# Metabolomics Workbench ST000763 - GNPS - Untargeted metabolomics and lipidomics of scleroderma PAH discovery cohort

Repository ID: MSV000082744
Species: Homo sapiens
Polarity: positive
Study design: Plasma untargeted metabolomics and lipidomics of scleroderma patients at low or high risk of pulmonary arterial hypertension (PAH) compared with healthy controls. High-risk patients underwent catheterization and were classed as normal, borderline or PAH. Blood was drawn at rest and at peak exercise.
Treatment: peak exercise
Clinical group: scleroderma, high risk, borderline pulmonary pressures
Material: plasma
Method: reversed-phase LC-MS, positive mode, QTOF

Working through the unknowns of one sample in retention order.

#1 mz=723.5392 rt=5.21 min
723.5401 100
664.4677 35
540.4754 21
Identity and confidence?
A weak lead: SM 34:2;O2, C39H77N2O6P, [M+Na]+. Confidence 0.55.
Assigned peaks: 664.4677: C36H68NNaO6P+ (C3H9N lost); 723.5401: C39H77N2NaO6P+ precursor

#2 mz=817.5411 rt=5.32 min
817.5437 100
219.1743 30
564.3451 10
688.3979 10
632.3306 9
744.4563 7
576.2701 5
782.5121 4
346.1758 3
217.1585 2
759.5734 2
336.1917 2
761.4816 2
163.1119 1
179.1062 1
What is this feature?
Likely formula C48H69N3O7 ([M+NH4]+, ion C48H73N4O7+). Confidence 0.72.
Ranked candidates for C48H69N3O7 [M+NH4]+: CC(C)(C)c1cc(Cn2c(=O)n(Cc3cc(C(C)(C)C)c(O)c(C(C)(C)C)c3)c(=O)n(C(O)c3cc(C(C)(C)C)c(O)c(C(C)(C)C)c3)c2=O)cc(C(C)(C)C)c1O (in silico) 12%; CC(C)(C)c1cc(Cn2c(=O)n(Cc3cc(C(C)(C)C)c(O)c(C(C)(C)C)c3)c(=O)n(Cc3cc(C(C)(C)C)c(O)c(C(C)(C)CO)c3)c2=O)cc(C(C)(C)C)c1O (in silico) 4%; none of these 84%
Assigned peaks: 163.1119: C11H15O+; 179.1062: C11H15O2+; 217.1585: C15H21O+; 219.1743: C15H23O+; 336.1917: C17H26N3O4+; 346.1758: C18H24N3O4+; 564.3451: C33H46N3O5+; 576.2701: C32H38N3O7+; 632.3306: C36H46N3O7+ (C12H27N lost); 688.3979: C40H54N3O7+ (C8H19N lost); 744.4563: C44H62N3O7+ (C4H11N lost); 761.4816: C44H65N4O7+ (C4H8 lost); 782.5121: C48H68N3O6+ (H2O + NH3 lost); 817.5437: C48H73N4O7+ precursor

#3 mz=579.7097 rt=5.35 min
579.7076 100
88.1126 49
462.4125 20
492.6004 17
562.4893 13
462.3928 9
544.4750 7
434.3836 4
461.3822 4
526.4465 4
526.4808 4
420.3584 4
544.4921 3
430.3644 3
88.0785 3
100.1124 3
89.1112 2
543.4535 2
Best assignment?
Fragments with one fitting formula: 100.1124 C6H14N+, 88.1126 C5H14N+. No confident formula. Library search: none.

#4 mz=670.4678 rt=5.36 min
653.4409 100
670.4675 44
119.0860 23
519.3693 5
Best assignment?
Likely formula C40H60O7 ([M+NH4]+, ion C40H64NO7+). Confidence 0.78.
Ranked candidates for C40H60O7 [M+NH4]+: CCCCCCCCCCCCCCCCCC(=O)OCC(O)C1OC(c2ccc(C)cc2)OC2COC(c3ccc(C)cc3)OC21 30%; CCCCCCCCCCCCCCCCCC(=O)OCC(O)C1OC(c2ccc(C)c(C)c2)OC2COC(c3ccccc3)OC21 (in silico) 3%; CCCCCCCCCCCCCCCC(=O)OCC(O)C1OC(c2ccc(CC)cc2)OC2COC(c3ccc(CC)cc3)OC21 (in silico) 3%; none of these 64%
Assigned peaks: 119.0860: C9H11+; 519.3693: C31H51O6+ (C9H13NO lost); 653.4409: C40H61O7+ (NH3 lost); 670.4675: C40H64NO7+ precursor

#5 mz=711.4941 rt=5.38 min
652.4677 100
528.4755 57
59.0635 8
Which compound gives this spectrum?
Ion formula probably C42H67N2O7+. Another ion of the same compound would help confirm this. Confidence 0.83.
Assigned peaks: 652.4677: C41H64O6+•

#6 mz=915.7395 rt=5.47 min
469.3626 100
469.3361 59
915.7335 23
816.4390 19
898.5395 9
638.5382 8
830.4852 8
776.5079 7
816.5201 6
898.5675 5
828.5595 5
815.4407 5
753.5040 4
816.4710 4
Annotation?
Ion formula probably C58H100NaO6+. This scan alone may not settle the call.

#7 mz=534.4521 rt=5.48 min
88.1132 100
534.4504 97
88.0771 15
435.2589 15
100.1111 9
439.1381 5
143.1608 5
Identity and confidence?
Fragments with one fitting formula: 88.1132 C5H14N+. Candidate ion formulas, none certain: C33H60NO4+, score 0.23. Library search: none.

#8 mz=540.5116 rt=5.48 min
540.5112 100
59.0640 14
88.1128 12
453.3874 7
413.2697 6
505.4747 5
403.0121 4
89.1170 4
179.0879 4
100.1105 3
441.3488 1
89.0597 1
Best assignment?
Neutral losses: H2O + NH3 to 505.4747. Fragments with one fitting formula: 88.1128 C5H14N+. No confident formula. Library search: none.

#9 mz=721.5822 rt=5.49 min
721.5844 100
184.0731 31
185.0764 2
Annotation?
Likely formula C39H81N2O7P ([M+H]+, ion C39H82N2O7P+). Confidence 0.74.
Assigned peaks: 184.0731: C5H15NO4P+; 721.5844: C39H82N2O7P+ precursor

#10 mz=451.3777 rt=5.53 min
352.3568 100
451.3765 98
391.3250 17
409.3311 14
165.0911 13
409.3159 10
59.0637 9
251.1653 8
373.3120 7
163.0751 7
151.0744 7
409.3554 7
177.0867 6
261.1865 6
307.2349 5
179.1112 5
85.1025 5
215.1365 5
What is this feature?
Ion formula probably C28H51O4+. This scan alone may not settle the call.

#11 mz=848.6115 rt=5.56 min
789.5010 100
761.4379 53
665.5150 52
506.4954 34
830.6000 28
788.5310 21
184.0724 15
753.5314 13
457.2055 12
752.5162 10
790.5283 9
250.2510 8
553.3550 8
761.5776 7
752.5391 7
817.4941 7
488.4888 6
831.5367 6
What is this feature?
Ion formula probably C45H86NO13+.

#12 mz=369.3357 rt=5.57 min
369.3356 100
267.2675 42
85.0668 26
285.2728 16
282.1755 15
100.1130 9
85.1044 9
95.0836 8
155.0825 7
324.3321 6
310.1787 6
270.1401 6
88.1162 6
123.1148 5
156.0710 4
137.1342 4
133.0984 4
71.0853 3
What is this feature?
Ion formula probably C23H45O3+.

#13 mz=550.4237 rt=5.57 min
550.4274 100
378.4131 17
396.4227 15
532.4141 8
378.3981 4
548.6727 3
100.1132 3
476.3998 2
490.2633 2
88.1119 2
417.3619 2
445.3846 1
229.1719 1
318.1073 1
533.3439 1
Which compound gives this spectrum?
Likely formula C29H60NO6P ([M+H]+, ion C29H61NO6P+). This scan alone may not settle the call. Confidence 0.71.
Assigned peaks: 88.1119: C5H14N+; 100.1132: C6H14N+; 396.4227: C26H54NO+ (C3H7O5P lost); 417.3619: C27H47NO2+•; 532.4141: C29H59NO5P+ (H2O lost); 550.4274: C29H61NO6P+ precursor

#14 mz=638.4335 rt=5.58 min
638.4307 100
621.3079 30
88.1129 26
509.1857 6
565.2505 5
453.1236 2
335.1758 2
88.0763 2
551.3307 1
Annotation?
Fragments with one fitting formula: 88.1129 C5H14N+, 88.0763 C4H10NO+. No confident formula. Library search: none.

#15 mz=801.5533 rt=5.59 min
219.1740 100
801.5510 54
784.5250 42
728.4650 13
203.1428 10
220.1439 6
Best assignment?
Tentatively Irganox 3114, CC(C)(C)c1cc(Cn2c(=O)n(Cc3cc(C(C)(C)C)c(O)c(C(C)(C)C)c3)c(=O)n(Cc3cc(C(C)(C)C)c(O)c(C(C)(C)C)c3)c2=O)cc(C(C)(C)C)c1O (C48H69N3O6, [M+NH4]+). Likely class: Benzene and substituted derivatives. Confidence 0.66.
Ranked candidates for C48H69N3O6 [M+NH4]+: Irganox 3114, CC(C)(C)c1cc(Cn2c(=O)n(Cc3cc(C(C)(C)C)c(O)c(C(C)(C)C)c3)c(=O)n(Cc3cc(C(C)(C)C)c(O)c(C(C)(C)C)c3)c2=O)cc(C(C)(C)C)c1O 66%; none of these 34%
Assigned peaks: 203.1428: C14H19O+; 219.1740: C15H23O+; 220.1439: C12H18N3O+; 728.4650: C44H62N3O6+ (C4H11N lost); 784.5250: C48H70N3O6+ (NH3 lost); 801.5510: C48H73N4O6+ precursor

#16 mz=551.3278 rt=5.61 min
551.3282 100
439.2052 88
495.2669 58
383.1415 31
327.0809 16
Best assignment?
Tentatively bis(2,4-ditert-butylphenyl) phenyl phosphate, CC(C)(C)c1ccc(OP(=O)(Oc2ccccc2)Oc2ccc(C(C)(C)C)cc2C(C)(C)C)c(C(C)(C)C)c1 (C34H47O4P, [M+H]+). Confidence 0.55.
Ranked candidates for C34H47O4P [M+H]+: bis(2,4-ditert-butylphenyl) phenyl phosphate, CC(C)(C)c1ccc(OP(=O)(Oc2ccccc2)Oc2ccc(C(C)(C)C)cc2C(C)(C)C)c(C(C)(C)C)c1 55%; none of these 45%
Assigned peaks: 327.0809: C18H16O4P+; 383.1415: C22H24O4P+ (C12H24 lost); 439.2052: C26H32O4P+ (C8H16 lost); 495.2669: C30H40O4P+ (C4H8 lost); 551.3282: C34H48O4P+ precursor

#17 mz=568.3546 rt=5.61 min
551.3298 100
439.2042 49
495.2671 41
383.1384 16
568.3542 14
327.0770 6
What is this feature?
Likely formula C34H47O4P ([M+NH4]+, ion C34H51NO4P+). Confidence 0.90.
Ranked candidates for C34H47O4P [M+NH4]+: bis(2,4-ditert-butylphenyl) phenyl phosphate, CC(C)(C)c1ccc(OP(=O)(Oc2ccccc2)Oc2ccc(C(C)(C)C)cc2C(C)(C)C)c(C(C)(C)C)c1 22%; CC(C)(C)c1ccc(OP(=O)(Oc2ccc(C(C)(C)C)cc2)Oc2ccc(C(C)(C)C)cc2C(C)(C)C)cc1 (in silico) 12%; none of these 66%
Assigned peaks: 327.0770: C18H16O4P+; 439.2042: C26H32O4P+ (C8H19N lost); 495.2671: C30H40O4P+ (C4H11N lost); 551.3298: C34H48O4P+ (NH3 lost); 568.3542: C34H51NO4P+ precursor

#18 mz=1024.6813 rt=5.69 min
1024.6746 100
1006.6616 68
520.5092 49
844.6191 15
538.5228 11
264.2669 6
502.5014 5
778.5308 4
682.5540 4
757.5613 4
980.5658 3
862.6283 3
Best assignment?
Ion formula C52H98NO18+; adduct and structure open. This scan alone may not settle the call.

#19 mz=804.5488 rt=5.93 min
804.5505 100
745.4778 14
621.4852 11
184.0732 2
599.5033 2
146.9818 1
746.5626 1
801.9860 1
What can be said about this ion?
Likely formula C44H80NO8P ([M+Na]+, ion C44H80NNaO8P+). Likely class: Glycerophospholipids. Confidence 0.74.
Assigned peaks: 146.9818: C2H5NaO4P+; 745.4778: C41H71NaO8P+ (C3H9N lost); 804.5505: C44H80NNaO8P+ precursor

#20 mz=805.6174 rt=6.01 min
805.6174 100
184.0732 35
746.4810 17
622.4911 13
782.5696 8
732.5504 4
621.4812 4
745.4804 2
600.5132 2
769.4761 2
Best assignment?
Ion formula probably C45H87N2NaO6P+. Another ion of the same compound would help confirm this.

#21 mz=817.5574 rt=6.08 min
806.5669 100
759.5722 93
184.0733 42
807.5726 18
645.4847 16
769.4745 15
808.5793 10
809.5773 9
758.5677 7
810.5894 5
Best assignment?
Ion formula probably C45H80NNaO8P+. What was isolated is the M+1 isotope of that ion.

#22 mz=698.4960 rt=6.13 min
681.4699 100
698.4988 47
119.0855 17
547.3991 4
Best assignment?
Ion formula probably C42H68NO7+. Confidence 0.58.
Ranked candidates for C42H64O7 [M+NH4]+: CCCCCCCCCCCCCCCCCC(=O)OCC(O)C1OC(c2ccc(C)c(C)c2)OC2COC(c3ccc(C)c(C)c3)OC21 14%; none of these 86%
Assigned peaks: 119.0855: C9H11+; 547.3991: C33H55O6+ (C9H13NO lost); 681.4699: C42H65O7+ (NH3 lost); 698.4988: C42H68NO7+ precursor

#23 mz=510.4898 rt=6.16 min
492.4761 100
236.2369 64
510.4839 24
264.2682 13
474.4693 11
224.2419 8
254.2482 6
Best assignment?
A weak lead: Cer 32:1;O2, C32H63NO3, [M+H]+. Confidence 0.65.
Assigned peaks: 236.2369: C16H30N+; 254.2482: C16H32NO+; 264.2682: C18H34N+; 474.4693: C32H60NO+ (2 H2O lost); 492.4761: C32H62NO2+ (H2O lost); 510.4839: C32H64NO3+ precursor

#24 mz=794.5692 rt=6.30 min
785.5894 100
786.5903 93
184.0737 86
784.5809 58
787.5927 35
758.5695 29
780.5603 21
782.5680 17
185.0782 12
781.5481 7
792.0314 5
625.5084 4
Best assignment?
Ion formula C45H81NO8P+; adduct and structure open.

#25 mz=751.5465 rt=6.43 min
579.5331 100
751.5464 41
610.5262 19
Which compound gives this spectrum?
Ion formula probably C40H80O10P+.
Assigned peaks: 579.5331: C37H71O4+ (C3H9O6P lost); 751.5464: C40H80O10P+ precursor
